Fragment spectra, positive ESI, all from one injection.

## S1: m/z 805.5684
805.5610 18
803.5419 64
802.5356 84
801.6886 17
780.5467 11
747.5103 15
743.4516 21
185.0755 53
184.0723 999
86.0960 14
Composition C42H82N2O10P+; not identified further. Estimated probability 0.94. tR 8.8 min.

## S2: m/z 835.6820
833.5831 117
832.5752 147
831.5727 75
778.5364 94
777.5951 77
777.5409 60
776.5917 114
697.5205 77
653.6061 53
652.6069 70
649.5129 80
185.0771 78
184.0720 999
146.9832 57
Ion formula probably C46H94N2O8P+. What was isolated is the M+2 isotope of that ion. Estimated probability 0.51. tR 9.1 min.

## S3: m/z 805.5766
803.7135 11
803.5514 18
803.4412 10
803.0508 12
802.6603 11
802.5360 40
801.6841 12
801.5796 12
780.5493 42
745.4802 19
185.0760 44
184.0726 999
Ion formula probably C42H82N2O10P+. This scan alone may not settle the call. Estimated probability 0.65. tR 8.0 min.

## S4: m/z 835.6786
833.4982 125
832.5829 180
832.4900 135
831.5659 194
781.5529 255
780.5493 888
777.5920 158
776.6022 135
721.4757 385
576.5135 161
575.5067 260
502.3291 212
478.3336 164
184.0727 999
Ion formula probably C49H92N2O6P+. This scan alone may not settle the call. Much of the strong signal is not assigned to this ion. tR 7.9 min.

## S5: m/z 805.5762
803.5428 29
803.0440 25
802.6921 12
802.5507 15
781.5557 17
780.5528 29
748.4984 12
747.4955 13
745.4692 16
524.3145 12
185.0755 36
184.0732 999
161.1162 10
Ion formula probably C42H82N2O10P+. This scan alone may not settle the call. Estimated probability 0.77. tR 7.9 min.

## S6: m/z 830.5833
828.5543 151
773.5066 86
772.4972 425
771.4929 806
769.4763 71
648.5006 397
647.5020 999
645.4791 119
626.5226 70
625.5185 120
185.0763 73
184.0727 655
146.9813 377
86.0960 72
Ion formula probably C45H85NO10P+. tR 8.4 min.
Peaks:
86.0960: C5H12N+
625.5185: C34H74O7P+
626.5226: C37H73NO4P+

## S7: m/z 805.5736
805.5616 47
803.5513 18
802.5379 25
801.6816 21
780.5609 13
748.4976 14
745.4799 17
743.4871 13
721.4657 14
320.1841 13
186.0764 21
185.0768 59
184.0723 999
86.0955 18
Ion formula probably C42H82N2O10P+. This scan alone may not settle the call. Estimated probability 0.69. tR 7.9 min.

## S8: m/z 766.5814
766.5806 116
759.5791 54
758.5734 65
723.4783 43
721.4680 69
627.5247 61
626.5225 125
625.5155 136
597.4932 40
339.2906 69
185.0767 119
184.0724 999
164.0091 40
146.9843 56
Ion formula probably C44H81NO7P+. Estimated probability 0.87. tR 8.0 min.
Peaks:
146.9843: C4H4O4P+
339.2906: C21H39O3+
626.5225: C37H73NO4P+
766.5806: precursor

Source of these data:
Organism or sample type: Homo sapiens
Acquired on: maXis
This injection: material: blood serum; clinical group: inflammatory bowel disease
Title: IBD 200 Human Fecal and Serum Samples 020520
